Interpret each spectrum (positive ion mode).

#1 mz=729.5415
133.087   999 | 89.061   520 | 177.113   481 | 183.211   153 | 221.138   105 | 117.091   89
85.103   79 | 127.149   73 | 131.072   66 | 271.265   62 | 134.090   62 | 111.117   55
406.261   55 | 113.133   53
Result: Tentatively CCCCCCCCCCCCCOCCOCCOCCOCCOCCOCCOCCOCCOCCOCCOCCOCCO or a related isomer (C37H76O13, [M+H]+). Likely class: Organooxygen compounds. Estimated probability 0.51. RT = 7.4 min.
Ranked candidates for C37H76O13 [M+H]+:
- 36% CCCCCCCCCCCCCOCCOCCOCCOCCOCCOCCOCCOCCOCCOCCOCCOCCO
- 6% CC(C)CCCCCCCCCCOCCOCCOCCOCCOCCOCCOCCOCCOCCOCCOCCOCCO
- 5% CCCCCCC(CCCCC)COCCOCCOCCOCCOCCOCCOCCOCCOCCOCCOCCOCCO
- 4% CCCCCCCC(CCCCC)OCCOCCOCCOCCOCCOCCOCCOCCOCCOCCOCCOCCO
- 49% other
Annotated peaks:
- 271.265 = C17H35O2+
- 221.138 = C10H21O5+
- 183.211 = C13H27+
- 177.113 = C8H17O4+
- 133.087 = C6H13O3+
- 131.072 = C6H11O3+
- 127.149 = C9H19+
- 117.091 = C6H13O2+
- 113.133 = C8H17+
- 111.117 = C8H15+
- 89.061 = C4H9O2+
- 85.103 = C6H13+

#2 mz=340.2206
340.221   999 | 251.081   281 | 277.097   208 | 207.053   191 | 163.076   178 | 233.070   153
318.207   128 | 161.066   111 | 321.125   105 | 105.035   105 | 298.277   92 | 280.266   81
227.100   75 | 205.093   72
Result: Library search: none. Formula: undetermined. RT = 7.4 min

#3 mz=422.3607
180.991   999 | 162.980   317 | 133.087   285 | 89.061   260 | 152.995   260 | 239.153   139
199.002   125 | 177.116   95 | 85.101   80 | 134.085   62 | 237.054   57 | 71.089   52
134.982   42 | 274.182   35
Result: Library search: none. Formula: undetermined. Small ions: 89.061 C4H9O2+, 85.101 C6H13+. Often a marker: 89.061 (polyethylene glycol unit); isomers are possible. RT = 7.4 min

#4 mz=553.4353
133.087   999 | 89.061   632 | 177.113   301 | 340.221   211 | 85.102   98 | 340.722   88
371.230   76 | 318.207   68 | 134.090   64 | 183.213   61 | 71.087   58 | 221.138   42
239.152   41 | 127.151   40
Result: Ion C29H61O9+, likely [M+H]+ of C29H60O9; structure open. Likely class: Organooxygen compounds. This scan alone may not settle the call. Estimated probability 0.81. RT = 7.4 min.
Ranked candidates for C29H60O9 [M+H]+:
- 19% CCCCCCCCCCCCCOCCOCCOCCOCCOCCOCCOCCOCCO
- 81% other
Annotated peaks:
- 371.230 = C16H35O9+ loss of C13H26
- 239.152 = C10H23O6+
- 221.138 = C10H21O5+
- 183.213 = C13H27+
- 177.113 = C8H17O4+
- 133.087 = C6H13O3+
- 89.061 = C4H9O2+
- 85.102 = C6H13+
- 71.087 = C5H11+

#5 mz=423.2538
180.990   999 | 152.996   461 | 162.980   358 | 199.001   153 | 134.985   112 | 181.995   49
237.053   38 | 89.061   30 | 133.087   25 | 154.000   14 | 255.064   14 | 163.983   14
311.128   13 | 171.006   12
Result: [M+H]+ of C20H39O7P; best candidate, uncertain: dibutyl 2-dibutoxyphosphorylbutanedioate, CCCCOC(=O)CC(C(=O)OCCCC)P(=O)(OCCCC)OCCCC. This scan alone may not settle the call. Estimated probability 0.57. RT = 7.5 min.
Ranked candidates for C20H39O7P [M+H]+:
- 57% dibutyl 2-dibutoxyphosphorylbutanedioate, CCCCOC(=O)CC(C(=O)OCCCC)P(=O)(OCCCC)OCCCC
- 43% other
Annotated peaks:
- 180.990 = C4H6O6P+
- 162.980 = C4H4O5P+
- 152.996 = C3H6O5P+
- 134.985 = C3H4O4P+

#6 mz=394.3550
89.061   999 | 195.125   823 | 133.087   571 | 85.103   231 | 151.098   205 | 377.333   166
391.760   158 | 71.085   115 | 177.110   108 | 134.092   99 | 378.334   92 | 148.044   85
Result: Ion C21H48NO5+, likely [M+NH4]+ of C21H44O5; structure open. Likely class: Organooxygen compounds. This scan alone may not settle the call. Estimated probability 0.91. RT = 7.6 min.
Ranked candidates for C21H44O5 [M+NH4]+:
- 12% 2-[2-[2-(2-tridecoxyethoxy)ethoxy]ethoxy]ethanol, CCCCCCCCCCCCCOCCOCCOCCOCCO
- 6% 2-[2-[2-(2-tridecan-7-yloxyethoxy)ethoxy]ethoxy]ethanol, CCCCCCC(CCCCCC)OCCOCCOCCOCCO
- 4% CCCCCCCCCCCC(C)OCCOCCOCCOCCO (in silico)
- 78% other
Annotated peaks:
- 195.125 = C8H19O5+ loss of C13H29N
- 151.098 = C6H15O4+
- 85.103 = C6H13+
- 71.085 = C5H11+

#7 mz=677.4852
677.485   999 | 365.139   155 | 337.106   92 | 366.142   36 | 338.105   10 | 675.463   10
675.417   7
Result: Best ion formula, uncertain: C34H70NaO11+. Another ion of the same compound would help confirm this. RT = 7.8 min

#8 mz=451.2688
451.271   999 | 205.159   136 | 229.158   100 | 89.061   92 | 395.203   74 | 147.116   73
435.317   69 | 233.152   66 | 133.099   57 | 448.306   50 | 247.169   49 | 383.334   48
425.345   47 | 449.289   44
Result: Ion C23H40NaO7+, likely [M+Na]+ of C23H40O7; structure open. Another ion of the same compound would help confirm this. Estimated probability 0.72. RT = 7.8 min.
Annotated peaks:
- 451.271 = C23H40NaO7+ precursor
- 395.203 = C19H32NaO7+ loss of C4H8
- 205.159 = C14H21O+
- 89.061 = C4H9O2+

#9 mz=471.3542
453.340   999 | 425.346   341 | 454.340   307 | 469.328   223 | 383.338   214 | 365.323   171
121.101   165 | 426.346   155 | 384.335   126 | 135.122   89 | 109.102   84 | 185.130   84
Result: Best ion formula, uncertain: C29H47N2O3+. This scan alone may not settle the call. RT = 7.9 min

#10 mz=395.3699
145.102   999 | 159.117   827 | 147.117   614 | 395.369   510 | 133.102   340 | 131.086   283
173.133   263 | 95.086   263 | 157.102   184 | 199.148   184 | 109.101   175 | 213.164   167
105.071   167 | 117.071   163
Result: Best ion formula, uncertain: C29H47+. Likely class: Steroids and steroid derivatives. Estimated probability 0.88. RT = 7.9 min.
Ranked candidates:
- 19% Ikshusterol, CCC(CCC(C)C1CCC2C3C(O)C=C4CC(O)CCC4(C)C3CCC12C)C(C)C as [M+H-2H2O]+
- 4% Stigmast-4-ene-3,6-diol, CCC(CCC(C)C1CCC2C3CC(O)C4=CC(O)CCC4(C)C3CCC12C)C(C)C as [M+H-2H2O]+
- 4% CCC(CCC(C)C1CCC2C3C=CC4=CC=CCC4(C)C3CCC12C)C(C)C as [M+H]+
- 73% other
Annotated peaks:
- 395.369 = C29H47+ precursor
- 213.164 = C16H21+ loss of C13H26
- 199.148 = C15H19+ loss of C14H28
- 173.133 = C13H17+
- 159.117 = C12H15+
- 157.102 = C12H13+
- 147.117 = C11H15+
- 145.102 = C11H13+
- 133.102 = C10H13+
- 131.086 = C10H11+
- 117.071 = C9H9+
- 109.101 = C8H13+
- 105.071 = C8H9+
- 95.086 = C7H11+

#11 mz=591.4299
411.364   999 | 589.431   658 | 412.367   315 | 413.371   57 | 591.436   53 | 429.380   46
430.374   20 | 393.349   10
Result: Ion C35H59O7+, likely [M+H]+ of C35H58O7; structure open. This scan alone may not settle the call. Estimated probability 0.86. RT = 8.0 min.
Ranked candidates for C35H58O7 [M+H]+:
- 38% CCC(CCC(C)C1CCC2C3C(=O)C=C4CC(OC5OC(CO)C(O)C(O)C5O)CCC4(C)C3CCC12C)C(C)C
- 62% other
Annotated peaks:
- 411.364 = C29H47O+ loss of C6H12O6

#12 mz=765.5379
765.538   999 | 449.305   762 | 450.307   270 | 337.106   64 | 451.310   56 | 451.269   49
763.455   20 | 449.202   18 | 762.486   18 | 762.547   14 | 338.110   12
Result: Best ion formula, uncertain: C42H79NaO8P+. Another ion of the same compound would help confirm this. Estimated probability 0.74. RT = 8.0 min

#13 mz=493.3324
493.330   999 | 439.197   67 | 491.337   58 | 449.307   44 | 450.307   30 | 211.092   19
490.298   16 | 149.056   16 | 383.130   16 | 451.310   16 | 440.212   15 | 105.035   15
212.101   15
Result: Best ion formula, uncertain: C30H46NaO4+. Another ion of the same compound would help confirm this. RT = 8.0 min

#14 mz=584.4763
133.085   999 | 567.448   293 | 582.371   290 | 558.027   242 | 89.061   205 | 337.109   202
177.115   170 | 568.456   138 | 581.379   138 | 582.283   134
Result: Tentatively CCCCCCCCCCCCCCOCCOCCOCCOCCOCCOCCOCCOCCO or a related isomer (C30H62O9, [M+NH4]+). Estimated probability 0.60. RT = 8.0 min.
Ranked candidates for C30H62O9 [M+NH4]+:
- 60% CCCCCCCCCCCCCCOCCOCCOCCOCCOCCOCCOCCOCCO
- 40% other
Annotated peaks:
- 567.448 = C30H63O9+ loss of NH3
- 133.085 = C6H13O3+
- 89.061 = C4H9O2+

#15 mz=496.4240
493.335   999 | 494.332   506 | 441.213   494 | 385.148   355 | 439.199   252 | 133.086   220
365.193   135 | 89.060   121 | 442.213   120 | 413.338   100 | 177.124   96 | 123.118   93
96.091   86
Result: Best ion formula, uncertain: C26H58NO7+. This scan alone may not settle the call. Much of the strong signal is not assigned to this ion. RT = 8.1 min

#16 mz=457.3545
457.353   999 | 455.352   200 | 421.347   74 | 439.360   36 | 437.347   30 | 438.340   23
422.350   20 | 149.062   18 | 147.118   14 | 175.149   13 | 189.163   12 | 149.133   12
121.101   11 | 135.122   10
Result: Best ion formula, uncertain: C30H47O3+. What was isolated is the M+2 isotope of that ion. Estimated probability 0.66. RT = 8.1 min

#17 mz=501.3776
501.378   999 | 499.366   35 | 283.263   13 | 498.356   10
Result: Best ion formula, uncertain: C26H54NaO7+. Another ion of the same compound would help confirm this. RT = 8.1 min

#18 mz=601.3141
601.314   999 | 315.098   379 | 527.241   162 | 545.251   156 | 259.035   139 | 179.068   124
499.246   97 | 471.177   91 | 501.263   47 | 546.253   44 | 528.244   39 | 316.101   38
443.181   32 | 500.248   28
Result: Ion C28H51NaO10P+, likely [M+Na]+ of C28H51O10P; structure open. This scan alone may not settle the call. Estimated probability 0.78. RT = 8.2 min.
Annotated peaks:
- 601.314 = C28H51NaO10P+ precursor
- 545.251 = C24H43NaO10P+ loss of C4H8
- 527.241 = C24H41NaO9P+ loss of C4H10O
- 471.177 = C20H33NaO9P+ loss of C8H18O
- 443.181 = C19H33NaO8P+ loss of C9H18O2

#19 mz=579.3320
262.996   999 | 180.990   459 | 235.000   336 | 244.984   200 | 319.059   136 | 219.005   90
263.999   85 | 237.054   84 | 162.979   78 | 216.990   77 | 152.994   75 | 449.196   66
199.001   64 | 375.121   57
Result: Ion C28H52O10P+, likely [M+H]+ of C28H51O10P; structure open. This scan alone may not settle the call. Estimated probability 0.78. RT = 8.2 min.
Ranked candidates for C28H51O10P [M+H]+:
- 13% CCCCOC(=O)CC(C(=O)OCCCC)P(=O)(OCCCC)C(CC(=O)OCCCC)C(=O)OCCCC (in silico)
- 87% other
Annotated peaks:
- 449.196 = C20H34O9P+ loss of C8H18O
- 244.984 = C8H6O7P+
- 235.000 = C7H8O7P+
- 219.005 = C7H8O6P+
- 216.990 = C7H6O6P+
- 180.990 = C4H6O6P+
- 162.979 = C4H4O5P+
- 152.994 = C3H6O5P+

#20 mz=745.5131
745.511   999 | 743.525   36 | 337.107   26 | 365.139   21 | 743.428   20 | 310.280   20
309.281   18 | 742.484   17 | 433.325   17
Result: Best ion formula, uncertain: C38H74NaO12+. Another ion of the same compound would help confirm this. RT = 8.4 min

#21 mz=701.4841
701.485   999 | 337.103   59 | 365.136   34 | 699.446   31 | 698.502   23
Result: Best ion formula, uncertain: C36H70NaO11+. This scan alone may not settle the call. RT = 8.4 min

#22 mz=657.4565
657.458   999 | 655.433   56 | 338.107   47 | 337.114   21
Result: Composition C34H66NaO10+; not identified further. This scan alone may not settle the call. RT = 8.5 min

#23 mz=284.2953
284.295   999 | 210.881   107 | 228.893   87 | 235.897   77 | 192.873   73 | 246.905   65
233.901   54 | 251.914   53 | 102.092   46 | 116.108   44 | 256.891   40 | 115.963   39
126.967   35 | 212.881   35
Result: Best ion formula, uncertain: C18H38NO+. RT = 8.5 min

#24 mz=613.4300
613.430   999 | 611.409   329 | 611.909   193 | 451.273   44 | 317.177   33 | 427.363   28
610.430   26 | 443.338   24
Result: Composition C32H62NaO9+; not identified further. Another ion of the same compound would help confirm this. RT = 8.5 min

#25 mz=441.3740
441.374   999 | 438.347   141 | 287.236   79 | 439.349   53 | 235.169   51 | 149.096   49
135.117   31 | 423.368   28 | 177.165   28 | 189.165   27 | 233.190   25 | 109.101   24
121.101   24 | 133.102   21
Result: Ion C30H49O2+, likely [M+H]+ of C30H48O2; structure open. This scan alone may not settle the call. Estimated probability 0.71. RT = 8.9 min.
Ranked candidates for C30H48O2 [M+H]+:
- 12% 11-oxo-alpha-amyrin, CC1CCC2(C)CCC3(C)C(=CC(=O)C4C5(C)CCC(O)C(C)(C)C5CCC43C)C2C1C
- 10% 11-oxo-beta-amyrin, CC1(C)CCC2(C)CCC3(C)C(=CC(=O)C4C5(C)CCC(O)C(C)(C)C5CCC43C)C2C1
- 78% other
Annotated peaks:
- 441.374 = C30H49O2+ precursor
- 287.236 = C20H31O+ loss of C10H18O
- 235.169 = C15H23O2+
- 233.190 = C16H25O+
- 189.165 = C14H21+
- 177.165 = C13H21+
- 149.096 = C10H13O+
- 135.117 = C10H15+
- 133.102 = C10H13+
- 121.101 = C9H13+
- 109.101 = C8H13+

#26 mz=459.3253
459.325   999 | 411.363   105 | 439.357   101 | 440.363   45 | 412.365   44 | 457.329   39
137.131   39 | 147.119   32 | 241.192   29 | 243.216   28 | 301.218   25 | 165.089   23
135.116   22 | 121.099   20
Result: Composition C30H44NaO2+; not identified further. Another ion of the same compound would help confirm this. RT = 8.9 min

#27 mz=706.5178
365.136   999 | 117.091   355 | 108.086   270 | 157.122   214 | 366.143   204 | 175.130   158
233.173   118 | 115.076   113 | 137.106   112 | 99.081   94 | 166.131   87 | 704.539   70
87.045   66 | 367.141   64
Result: Best ion formula, uncertain: C41H73NO6P+. Another ion of the same compound would help confirm this. RT = 9.2 min

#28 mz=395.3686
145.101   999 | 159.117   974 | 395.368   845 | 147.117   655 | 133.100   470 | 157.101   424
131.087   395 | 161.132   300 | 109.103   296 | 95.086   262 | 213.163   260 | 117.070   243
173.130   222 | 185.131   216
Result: Ion C29H47+, likely [M+H-2H2O]+ of C29H50O2; structure open. Likely class: Steroids and steroid derivatives. Estimated probability 0.90. RT = 9.2 min.
Annotated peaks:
- 395.368 = C29H47+ precursor
- 213.163 = C16H21+ loss of C13H26
- 185.131 = C14H17+
- 161.132 = C12H17+
- 159.117 = C12H15+
- 157.101 = C12H13+
- 147.117 = C11H15+
- 145.101 = C11H13+
- 133.100 = C10H13+
- 131.087 = C10H11+
- 117.070 = C9H9+
- 109.103 = C8H13+
- 95.086 = C7H11+

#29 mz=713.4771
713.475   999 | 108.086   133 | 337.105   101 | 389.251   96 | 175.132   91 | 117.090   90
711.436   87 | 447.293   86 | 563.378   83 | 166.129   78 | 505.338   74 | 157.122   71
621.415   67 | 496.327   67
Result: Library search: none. Formula: undetermined. RT = 9.3 min

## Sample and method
Source: Homo sapiens
MS platform: maXis
Study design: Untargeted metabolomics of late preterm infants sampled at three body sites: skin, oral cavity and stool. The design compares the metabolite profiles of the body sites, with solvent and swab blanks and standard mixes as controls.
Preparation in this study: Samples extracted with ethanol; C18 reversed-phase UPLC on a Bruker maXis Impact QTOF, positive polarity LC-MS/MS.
Sample metadata: clinical group: healthy late preterm infant; method: C18 RP-UPLC maXis Impact positive mode; material: skin swab
Tags: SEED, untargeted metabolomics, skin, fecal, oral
